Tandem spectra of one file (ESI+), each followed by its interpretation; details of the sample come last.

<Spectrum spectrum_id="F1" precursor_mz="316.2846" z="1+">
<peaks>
<p mz="57.0703" intensity="29" label="C4H9+"/>
<p mz="70.0653" intensity="22" label="C4H8N+"/>
<p mz="71.0857" intensity="22" label="C5H11+"/>
<p mz="74.0603" intensity="10" label="C3H8NO+"/>
<p mz="79.0742" intensity="7"/>
<p mz="85.1014" intensity="13" label="C6H13+"/>
<p mz="88.0758" intensity="71" label="C4H10NO+"/>
<p mz="102.0916" intensity="11" label="C5H12NO+"/>
<p mz="106.0865" intensity="100" label="C4H12NO2+"/>
<p mz="134.0811" intensity="16" label="C5H12NO3+"/>
<p mz="256.2656" intensity="6"/>
<p mz="298.3098" intensity="23"/>
</peaks>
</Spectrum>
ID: C18H38NO3+; most likely C18H37NO3 as [M+H]+. No structure assigned. Estimated probability 0.70. The spectrum may be mixed. RT 836 s. CE 32.
Chance of each structure for C18H37NO3 [M+H]+: N,N-bis(2-hydroxyethyl)tetradecanamide, CCCCCCCCCCCCCC(=O)N(CCO)CCO, p=25%; something else, p=75%

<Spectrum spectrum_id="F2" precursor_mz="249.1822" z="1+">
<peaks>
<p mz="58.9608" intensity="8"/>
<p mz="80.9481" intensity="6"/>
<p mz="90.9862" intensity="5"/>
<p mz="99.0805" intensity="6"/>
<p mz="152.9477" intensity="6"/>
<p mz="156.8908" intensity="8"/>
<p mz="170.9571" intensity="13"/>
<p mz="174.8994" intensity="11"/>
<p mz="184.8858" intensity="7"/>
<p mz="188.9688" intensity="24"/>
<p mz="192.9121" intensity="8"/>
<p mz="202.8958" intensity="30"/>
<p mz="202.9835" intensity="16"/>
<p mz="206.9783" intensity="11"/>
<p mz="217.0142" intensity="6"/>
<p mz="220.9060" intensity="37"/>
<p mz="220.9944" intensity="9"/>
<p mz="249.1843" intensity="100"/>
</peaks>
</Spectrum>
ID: Reads as inorganic or metal-containing ion. Estimated probability 0.80. The spectrum may be mixed. RT 836 s. CE 32.

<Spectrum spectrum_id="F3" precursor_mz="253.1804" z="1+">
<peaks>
<p mz="57.0701" intensity="11" label="C4H9+"/>
<p mz="82.9449" intensity="6"/>
<p mz="84.9599" intensity="41"/>
<p mz="98.9842" intensity="45"/>
<p mz="99.0806" intensity="6" label="C6H11O+"/>
<p mz="123.0443" intensity="6" label="C7H7O2+"/>
<p mz="141.0550" intensity="36" label="C7H9O3+"/>
<p mz="144.9970" intensity="10"/>
<p mz="163.0066" intensity="27"/>
<p mz="164.9473" intensity="7"/>
<p mz="175.0056" intensity="25"/>
<p mz="179.1072" intensity="15" label="C11H15O2+"/>
<p mz="193.0205" intensity="7"/>
<p mz="196.9114" intensity="7"/>
<p mz="197.1181" intensity="100" label="C11H17O3+"/>
<p mz="221.0115" intensity="8"/>
<p mz="238.8704" intensity="8"/>
<p mz="238.9452" intensity="16"/>
</peaks>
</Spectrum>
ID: Tentative composition C15H25O3+. Estimated probability 0.61. The spectrum may be mixed. RT 837 s. CE 32.

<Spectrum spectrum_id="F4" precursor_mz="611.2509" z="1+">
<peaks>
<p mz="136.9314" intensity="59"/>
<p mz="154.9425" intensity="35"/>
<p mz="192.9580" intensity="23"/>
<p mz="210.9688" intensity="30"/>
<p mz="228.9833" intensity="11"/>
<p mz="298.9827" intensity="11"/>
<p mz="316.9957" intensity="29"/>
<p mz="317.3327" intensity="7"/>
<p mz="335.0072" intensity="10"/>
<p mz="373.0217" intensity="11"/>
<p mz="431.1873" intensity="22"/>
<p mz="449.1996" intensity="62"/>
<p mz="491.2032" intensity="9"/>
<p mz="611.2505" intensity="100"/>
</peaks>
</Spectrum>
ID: Losses from the precursor: C6H10O5 to 449.1996, C6H12O6 to 431.1873. Ranked ion formulas (unconfirmed): C28H46NaO9P2+ (95% of fragment height). RT 837 s. CE 32.

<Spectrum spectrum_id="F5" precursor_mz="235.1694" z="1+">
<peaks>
<p mz="57.0702" intensity="9" label="C4H9+ from *C(C)(C)C"/>
<p mz="84.9594" intensity="1"/>
<p mz="106.9638" intensity="1"/>
<p mz="123.0442" intensity="1" label="C7H7O2+"/>
<p mz="140.8952" intensity="1"/>
<p mz="179.1067" intensity="19" label="C11H15O2+ from *c1cc(C=O)cc(C(C)(C)C)c1O"/>
<p mz="189.0440" intensity="1"/>
<p mz="206.9284" intensity="1"/>
<p mz="207.0542" intensity="1"/>
<p mz="235.1696" intensity="100" label="precursor"/>
</peaks>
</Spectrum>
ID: [M+H]+ of C15H22O2, probably 3,5-Ditert-butyl-4-hydroxybenzaldehyde, CC(C)(C)c1cc(C=O)cc(C(C)(C)C)c1O. Estimated probability 0.87. RT 837 s. CE 32.
Chance of each structure for C15H22O2 [M+H]+: 3,5-Ditert-butyl-4-hydroxybenzaldehyde, CC(C)(C)c1cc(C=O)cc(C(C)(C)C)c1O, p=87%; 3,5-Di-tert-butylsalicylaldehyde, CC(C)(C)c1cc(C=O)c(O)c(C(C)(C)C)c1, p=6%; something else, p=7%

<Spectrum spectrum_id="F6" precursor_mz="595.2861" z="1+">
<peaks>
<p mz="57.0699" intensity="7" label="C4H9+"/>
<p mz="71.0857" intensity="6" label="C5H11+"/>
<p mz="80.9480" intensity="5"/>
<p mz="85.1014" intensity="5" label="C6H13+"/>
<p mz="95.0862" intensity="4" label="C7H11+"/>
<p mz="120.9655" intensity="5"/>
<p mz="176.9921" intensity="16" label="C3H7NaO5P+"/>
<p mz="195.0035" intensity="5" label="C3H9NaO6P+"/>
<p mz="203.0527" intensity="15" label="C6H12NaO6+"/>
<p mz="265.0077" intensity="32" label="C6H11NaO8P+"/>
<p mz="283.0194" intensity="62" label="C6H13NaO9P+"/>
<p mz="313.2748" intensity="57" label="C19H37O3+"/>
<p mz="353.2678" intensity="5"/>
<p mz="357.0543" intensity="6"/>
<p mz="415.2227" intensity="65" label="C19H37NaO6P+"/>
<p mz="433.2301" intensity="28"/>
<p mz="577.2731" intensity="8"/>
<p mz="595.2851" intensity="100" label="precursor"/>
</peaks>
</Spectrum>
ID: Likely the lipid LPI 16:0 (C25H49O12P, [M+Na]+). Estimated probability 0.83. RT 837 s. CE 32.

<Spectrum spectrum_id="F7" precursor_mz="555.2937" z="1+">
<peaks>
<p mz="57.0701" intensity="8" label="C4H9+"/>
<p mz="71.0856" intensity="14" label="C5H11+"/>
<p mz="80.9490" intensity="4"/>
<p mz="81.0703" intensity="9" label="C6H9+"/>
<p mz="83.0852" intensity="7" label="C6H11+"/>
<p mz="85.1013" intensity="6" label="C6H13+"/>
<p mz="95.0860" intensity="6" label="C7H11+"/>
<p mz="98.9842" intensity="27" label="H4O4P+"/>
<p mz="109.1012" intensity="9" label="C8H13+"/>
<p mz="155.0106" intensity="100" label="C3H8O5P+"/>
<p mz="239.2367" intensity="9" label="C16H31O+"/>
<p mz="313.2737" intensity="65" label="C19H37O3+"/>
<p mz="317.0663" intensity="8"/>
<p mz="393.2376" intensity="8"/>
<p mz="401.2910" intensity="6" label="C22H41O6+"/>
</peaks>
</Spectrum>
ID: Likely the lipid LPI 16:0 (C25H49O12P, [M+H-H2O]+). Estimated probability 0.83. RT 837 s. CE 32.

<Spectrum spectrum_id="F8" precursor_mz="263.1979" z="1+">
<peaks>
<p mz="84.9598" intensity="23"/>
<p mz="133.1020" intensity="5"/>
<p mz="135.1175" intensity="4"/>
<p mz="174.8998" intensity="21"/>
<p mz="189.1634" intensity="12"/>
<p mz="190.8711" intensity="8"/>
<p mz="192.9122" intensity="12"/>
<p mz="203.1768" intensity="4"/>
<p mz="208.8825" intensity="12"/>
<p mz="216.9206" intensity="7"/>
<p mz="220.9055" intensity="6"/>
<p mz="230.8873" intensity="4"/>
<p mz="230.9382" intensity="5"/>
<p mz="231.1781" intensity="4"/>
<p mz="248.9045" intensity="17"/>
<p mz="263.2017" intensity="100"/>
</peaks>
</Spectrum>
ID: Reads as inorganic or metal-containing ion. This scan alone may not settle the call. Estimated probability 0.78. The spectrum may be mixed. RT 837 s. CE 32.

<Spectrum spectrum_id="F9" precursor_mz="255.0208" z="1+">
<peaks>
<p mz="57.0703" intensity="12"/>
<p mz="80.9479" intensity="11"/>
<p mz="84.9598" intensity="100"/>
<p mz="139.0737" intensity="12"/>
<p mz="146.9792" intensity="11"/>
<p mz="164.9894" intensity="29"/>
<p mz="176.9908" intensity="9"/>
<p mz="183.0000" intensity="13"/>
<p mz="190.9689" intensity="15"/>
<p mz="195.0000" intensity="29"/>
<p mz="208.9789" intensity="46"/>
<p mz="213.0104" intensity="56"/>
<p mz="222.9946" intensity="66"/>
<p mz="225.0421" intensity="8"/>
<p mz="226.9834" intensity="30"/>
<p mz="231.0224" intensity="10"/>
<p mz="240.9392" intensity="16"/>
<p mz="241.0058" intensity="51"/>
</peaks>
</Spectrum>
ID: Likely calcium adduct ion: CaC6H15O6S+. Estimated probability 0.57. The spectrum may be mixed. RT 837 s. CE 32.

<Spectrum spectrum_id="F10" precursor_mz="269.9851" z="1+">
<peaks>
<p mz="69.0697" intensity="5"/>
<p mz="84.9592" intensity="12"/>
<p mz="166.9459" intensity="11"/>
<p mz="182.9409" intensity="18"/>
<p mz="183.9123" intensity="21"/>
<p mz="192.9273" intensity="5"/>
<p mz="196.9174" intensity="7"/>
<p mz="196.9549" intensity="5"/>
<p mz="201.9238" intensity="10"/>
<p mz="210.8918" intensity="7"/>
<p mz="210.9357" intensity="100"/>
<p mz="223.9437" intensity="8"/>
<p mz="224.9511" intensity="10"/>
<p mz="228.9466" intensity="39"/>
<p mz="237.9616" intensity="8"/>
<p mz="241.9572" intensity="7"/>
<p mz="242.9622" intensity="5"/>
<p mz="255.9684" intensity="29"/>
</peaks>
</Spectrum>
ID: Reads as inorganic or metal-containing ion. Estimated probability 0.80. RT 838 s. CE 32.

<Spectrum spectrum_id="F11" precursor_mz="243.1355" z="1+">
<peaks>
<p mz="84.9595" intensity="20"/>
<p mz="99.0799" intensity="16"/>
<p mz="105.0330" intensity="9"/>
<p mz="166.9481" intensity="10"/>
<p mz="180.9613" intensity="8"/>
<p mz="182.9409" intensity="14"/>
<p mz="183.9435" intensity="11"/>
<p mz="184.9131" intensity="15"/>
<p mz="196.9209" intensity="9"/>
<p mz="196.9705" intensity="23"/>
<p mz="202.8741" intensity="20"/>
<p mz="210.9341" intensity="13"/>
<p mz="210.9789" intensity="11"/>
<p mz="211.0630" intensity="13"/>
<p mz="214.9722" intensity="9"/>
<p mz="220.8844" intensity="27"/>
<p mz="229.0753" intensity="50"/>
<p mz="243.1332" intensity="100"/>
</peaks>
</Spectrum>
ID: Unassigned. The spectrum may be mixed. RT 838 s. CE 32.

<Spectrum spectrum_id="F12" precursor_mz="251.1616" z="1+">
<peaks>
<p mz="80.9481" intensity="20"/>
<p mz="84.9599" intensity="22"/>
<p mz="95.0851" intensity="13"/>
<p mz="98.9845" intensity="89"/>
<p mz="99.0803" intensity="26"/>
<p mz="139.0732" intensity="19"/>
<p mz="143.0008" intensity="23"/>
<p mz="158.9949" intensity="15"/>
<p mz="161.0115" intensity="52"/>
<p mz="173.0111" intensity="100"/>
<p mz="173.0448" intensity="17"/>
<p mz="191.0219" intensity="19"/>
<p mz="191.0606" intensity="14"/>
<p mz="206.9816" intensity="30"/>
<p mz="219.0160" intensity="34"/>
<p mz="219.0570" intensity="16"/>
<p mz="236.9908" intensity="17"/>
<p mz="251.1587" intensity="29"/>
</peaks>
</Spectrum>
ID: Small ions: 99.0803 C6H11O+, 95.0851 C7H11+. The spectrum may be mixed. RT 838 s. CE 32.

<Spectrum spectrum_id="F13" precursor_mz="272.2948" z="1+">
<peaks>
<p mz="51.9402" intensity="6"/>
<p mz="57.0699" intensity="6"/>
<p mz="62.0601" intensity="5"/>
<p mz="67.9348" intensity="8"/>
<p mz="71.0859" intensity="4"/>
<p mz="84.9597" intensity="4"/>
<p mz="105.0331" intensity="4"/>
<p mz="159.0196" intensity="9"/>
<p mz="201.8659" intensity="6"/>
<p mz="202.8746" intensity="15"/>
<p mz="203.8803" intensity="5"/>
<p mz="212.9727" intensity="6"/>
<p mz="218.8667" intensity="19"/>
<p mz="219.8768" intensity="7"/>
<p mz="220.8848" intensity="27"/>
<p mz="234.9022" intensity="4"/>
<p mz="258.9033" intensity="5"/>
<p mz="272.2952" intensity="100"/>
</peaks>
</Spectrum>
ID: Tentative composition C17H38NO+. This spectrum alone may not be enough to confirm it. RT 839 s. CE 32.

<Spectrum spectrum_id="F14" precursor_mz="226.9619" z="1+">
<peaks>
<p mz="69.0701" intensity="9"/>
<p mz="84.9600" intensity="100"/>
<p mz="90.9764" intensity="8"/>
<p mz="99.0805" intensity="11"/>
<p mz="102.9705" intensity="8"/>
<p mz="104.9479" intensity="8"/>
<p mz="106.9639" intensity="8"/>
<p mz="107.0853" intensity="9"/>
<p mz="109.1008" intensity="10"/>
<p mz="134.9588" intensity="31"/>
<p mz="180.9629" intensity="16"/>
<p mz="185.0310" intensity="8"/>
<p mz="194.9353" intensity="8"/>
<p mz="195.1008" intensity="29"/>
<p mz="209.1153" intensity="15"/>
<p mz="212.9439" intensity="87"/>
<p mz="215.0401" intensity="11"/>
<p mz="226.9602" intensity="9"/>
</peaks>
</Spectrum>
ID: Not annotated. The spectrum may be mixed. RT 839 s. CE 32.

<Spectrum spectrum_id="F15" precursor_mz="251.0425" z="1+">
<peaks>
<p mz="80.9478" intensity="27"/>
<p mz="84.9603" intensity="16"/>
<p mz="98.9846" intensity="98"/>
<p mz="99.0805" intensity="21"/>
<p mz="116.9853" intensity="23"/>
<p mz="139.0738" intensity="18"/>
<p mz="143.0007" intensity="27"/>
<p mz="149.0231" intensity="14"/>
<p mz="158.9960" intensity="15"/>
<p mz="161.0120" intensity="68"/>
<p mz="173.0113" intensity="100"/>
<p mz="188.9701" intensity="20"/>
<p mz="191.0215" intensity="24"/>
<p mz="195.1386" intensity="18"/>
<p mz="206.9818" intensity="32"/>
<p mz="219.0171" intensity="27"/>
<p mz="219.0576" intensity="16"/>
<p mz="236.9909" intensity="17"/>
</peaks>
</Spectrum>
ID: Reads as metal adduct ion. Estimated probability 0.53. The spectrum may be mixed. RT 839 s. CE 32.

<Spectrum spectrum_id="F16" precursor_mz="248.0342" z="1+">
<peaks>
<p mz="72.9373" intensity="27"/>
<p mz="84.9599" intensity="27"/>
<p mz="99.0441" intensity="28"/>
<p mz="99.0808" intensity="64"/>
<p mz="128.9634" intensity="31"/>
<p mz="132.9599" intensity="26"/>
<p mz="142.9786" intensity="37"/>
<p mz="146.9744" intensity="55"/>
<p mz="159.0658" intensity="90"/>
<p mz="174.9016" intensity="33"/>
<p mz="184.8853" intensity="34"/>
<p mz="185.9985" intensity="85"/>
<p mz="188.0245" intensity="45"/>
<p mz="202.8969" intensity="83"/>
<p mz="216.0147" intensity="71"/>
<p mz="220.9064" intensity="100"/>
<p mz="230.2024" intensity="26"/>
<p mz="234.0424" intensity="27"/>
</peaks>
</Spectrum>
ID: Reads as inorganic or metal-containing ion. Estimated probability 0.80. RT 839 s. CE 32.

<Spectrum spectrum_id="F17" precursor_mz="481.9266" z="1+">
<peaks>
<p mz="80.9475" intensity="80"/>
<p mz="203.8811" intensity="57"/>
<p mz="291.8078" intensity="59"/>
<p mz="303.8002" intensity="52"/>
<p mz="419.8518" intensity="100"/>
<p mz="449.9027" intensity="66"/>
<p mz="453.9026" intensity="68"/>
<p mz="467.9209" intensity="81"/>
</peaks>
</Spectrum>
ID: Reads as inorganic or metal-containing ion. Estimated probability 0.80. RT 840 s. CE 32.

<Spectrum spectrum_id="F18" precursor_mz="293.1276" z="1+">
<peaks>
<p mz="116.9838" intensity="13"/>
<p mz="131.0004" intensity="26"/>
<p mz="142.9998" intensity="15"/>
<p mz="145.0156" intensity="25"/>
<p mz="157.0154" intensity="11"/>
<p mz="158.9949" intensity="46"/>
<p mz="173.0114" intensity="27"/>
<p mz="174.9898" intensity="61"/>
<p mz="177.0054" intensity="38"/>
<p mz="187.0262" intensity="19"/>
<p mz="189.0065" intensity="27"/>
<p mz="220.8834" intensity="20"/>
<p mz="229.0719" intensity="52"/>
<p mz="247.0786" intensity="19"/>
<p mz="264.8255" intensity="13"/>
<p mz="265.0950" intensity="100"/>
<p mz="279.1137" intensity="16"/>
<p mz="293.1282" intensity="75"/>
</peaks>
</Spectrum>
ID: Tentative composition C14H23NaO3P+. This ion alone may not settle the call. Much of the strong signal is not assigned to this ion. RT 840 s. CE 32.

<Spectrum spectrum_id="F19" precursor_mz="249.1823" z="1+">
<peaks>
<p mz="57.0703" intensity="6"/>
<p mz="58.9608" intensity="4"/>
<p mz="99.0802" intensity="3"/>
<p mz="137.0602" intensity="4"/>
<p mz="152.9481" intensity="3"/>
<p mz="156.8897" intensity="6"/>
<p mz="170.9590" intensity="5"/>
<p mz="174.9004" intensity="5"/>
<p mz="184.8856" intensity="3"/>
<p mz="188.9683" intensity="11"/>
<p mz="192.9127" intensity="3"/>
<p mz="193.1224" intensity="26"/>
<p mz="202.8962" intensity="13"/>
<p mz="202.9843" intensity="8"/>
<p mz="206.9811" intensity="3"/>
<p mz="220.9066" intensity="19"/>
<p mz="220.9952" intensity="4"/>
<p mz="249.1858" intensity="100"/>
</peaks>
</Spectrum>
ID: Reads as inorganic or metal-containing ion. Estimated probability 0.80. The spectrum may be mixed. RT 840 s. CE 32.

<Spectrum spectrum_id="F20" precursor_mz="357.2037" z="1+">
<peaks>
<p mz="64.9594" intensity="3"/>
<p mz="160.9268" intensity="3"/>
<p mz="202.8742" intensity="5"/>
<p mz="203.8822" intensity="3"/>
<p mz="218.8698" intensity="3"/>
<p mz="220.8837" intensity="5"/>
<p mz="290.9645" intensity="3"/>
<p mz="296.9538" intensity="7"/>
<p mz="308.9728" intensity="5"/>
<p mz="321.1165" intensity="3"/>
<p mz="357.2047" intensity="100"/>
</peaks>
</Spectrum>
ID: Composition C20H30NaO4+; not identified further. This ion alone may not settle the call. RT 841 s. CE 32.

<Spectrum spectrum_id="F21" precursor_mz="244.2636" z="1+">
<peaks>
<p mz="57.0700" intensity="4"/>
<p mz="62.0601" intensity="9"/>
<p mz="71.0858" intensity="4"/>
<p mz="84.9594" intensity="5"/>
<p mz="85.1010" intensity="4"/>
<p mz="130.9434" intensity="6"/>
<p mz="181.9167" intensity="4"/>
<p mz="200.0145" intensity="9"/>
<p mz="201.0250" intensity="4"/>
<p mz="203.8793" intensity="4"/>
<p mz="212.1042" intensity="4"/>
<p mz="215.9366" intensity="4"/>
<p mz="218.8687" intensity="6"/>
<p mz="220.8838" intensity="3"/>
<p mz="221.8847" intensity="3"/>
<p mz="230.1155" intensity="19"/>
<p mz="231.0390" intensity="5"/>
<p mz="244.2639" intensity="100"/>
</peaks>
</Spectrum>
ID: Composition C15H34NO+; not identified further. This scan alone may not settle the call. RT 841 s. CE 32.

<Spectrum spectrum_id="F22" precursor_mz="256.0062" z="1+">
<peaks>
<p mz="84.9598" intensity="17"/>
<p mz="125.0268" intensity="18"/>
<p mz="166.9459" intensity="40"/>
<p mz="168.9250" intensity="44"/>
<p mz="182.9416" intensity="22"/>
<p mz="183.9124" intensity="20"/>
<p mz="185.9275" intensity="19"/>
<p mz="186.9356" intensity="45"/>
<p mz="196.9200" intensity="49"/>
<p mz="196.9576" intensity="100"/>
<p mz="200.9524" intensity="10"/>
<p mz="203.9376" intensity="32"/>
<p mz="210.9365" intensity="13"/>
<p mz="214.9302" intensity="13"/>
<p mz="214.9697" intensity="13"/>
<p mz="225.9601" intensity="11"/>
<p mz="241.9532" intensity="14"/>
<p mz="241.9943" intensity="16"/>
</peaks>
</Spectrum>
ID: Reads as inorganic or metal-containing ion. Estimated probability 0.80. RT 841 s. CE 32.

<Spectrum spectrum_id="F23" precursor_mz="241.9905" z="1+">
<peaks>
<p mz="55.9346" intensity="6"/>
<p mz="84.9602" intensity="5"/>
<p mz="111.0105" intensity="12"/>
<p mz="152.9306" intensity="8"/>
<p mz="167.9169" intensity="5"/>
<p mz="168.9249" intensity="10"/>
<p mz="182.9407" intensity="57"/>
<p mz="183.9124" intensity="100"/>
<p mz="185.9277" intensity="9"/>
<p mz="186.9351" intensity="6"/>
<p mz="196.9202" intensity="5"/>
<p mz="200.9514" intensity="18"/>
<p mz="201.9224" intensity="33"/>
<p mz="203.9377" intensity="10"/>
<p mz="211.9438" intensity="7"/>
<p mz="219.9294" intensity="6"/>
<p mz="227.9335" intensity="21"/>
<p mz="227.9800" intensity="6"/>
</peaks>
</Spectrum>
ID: Reads as inorganic or metal-containing ion. Estimated probability 0.80. RT 841 s. CE 32.

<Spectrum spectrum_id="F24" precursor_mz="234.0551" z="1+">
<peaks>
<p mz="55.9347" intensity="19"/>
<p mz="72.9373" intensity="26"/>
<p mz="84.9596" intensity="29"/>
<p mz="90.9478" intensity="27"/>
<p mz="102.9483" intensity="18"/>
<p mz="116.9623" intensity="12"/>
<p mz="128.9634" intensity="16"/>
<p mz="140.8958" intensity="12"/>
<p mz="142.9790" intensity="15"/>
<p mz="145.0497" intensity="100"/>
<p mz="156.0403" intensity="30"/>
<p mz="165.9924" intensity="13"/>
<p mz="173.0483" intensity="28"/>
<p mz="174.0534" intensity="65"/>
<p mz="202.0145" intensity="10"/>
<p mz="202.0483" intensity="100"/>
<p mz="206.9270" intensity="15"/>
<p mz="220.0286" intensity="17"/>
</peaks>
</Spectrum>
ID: Losses from the precursor: C5H8 to 165.9924. Small ions: 145.0497 C6H9O4+. RT 841 s. CE 32.

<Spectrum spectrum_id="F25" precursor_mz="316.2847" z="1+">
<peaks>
<p mz="57.0703" intensity="28" label="C4H9+"/>
<p mz="70.0653" intensity="21" label="C4H8N+"/>
<p mz="71.0856" intensity="17" label="C5H11+"/>
<p mz="74.0598" intensity="9" label="C3H8NO+"/>
<p mz="79.0741" intensity="6"/>
<p mz="85.1011" intensity="11" label="C6H13+"/>
<p mz="88.0758" intensity="65" label="C4H10NO+"/>
<p mz="102.0916" intensity="9" label="C5H12NO+"/>
<p mz="106.0864" intensity="100" label="C4H12NO2+"/>
<p mz="134.0813" intensity="11" label="C5H12NO3+"/>
<p mz="256.2637" intensity="5" label="C16H34NO+"/>
<p mz="298.3104" intensity="24"/>
</peaks>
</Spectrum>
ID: C18H38NO3+; most likely C18H37NO3 as [M+H]+. No structure assigned. Estimated probability 0.70. The spectrum may be mixed. RT 841 s. CE 32.
Chance of each structure for C18H37NO3 [M+H]+: N,N-bis(2-hydroxyethyl)tetradecanamide, CCCCCCCCCCCCCC(=O)N(CCO)CCO, p=25%; something else, p=75%

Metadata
Mass spectrometer: Thermo Q Exactive HF-X Orbitrap
This injection: run type: pooled QC; material: Seminal plasma; chromatography: Reversed phase; Acquity UPLC HSS T3 C18 (100 x 2.1mm, 1.8um)
Data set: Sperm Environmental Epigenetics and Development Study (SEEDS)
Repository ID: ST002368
